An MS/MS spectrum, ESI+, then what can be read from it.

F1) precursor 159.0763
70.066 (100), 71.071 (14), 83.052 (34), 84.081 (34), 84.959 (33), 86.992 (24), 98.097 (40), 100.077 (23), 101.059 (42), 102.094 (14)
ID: C6H11N2O3+; most likely C6H10N2O3 as [M+H]+. No structure assigned. Retention 0.3 min.

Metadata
Organism: Acinonyx jubatus
Instrument: maXis
Treatment: diet change to new meat diet
Method: C18 positive ESI maXis
Health: healthy
Time: Day 3
Material: feces
Project: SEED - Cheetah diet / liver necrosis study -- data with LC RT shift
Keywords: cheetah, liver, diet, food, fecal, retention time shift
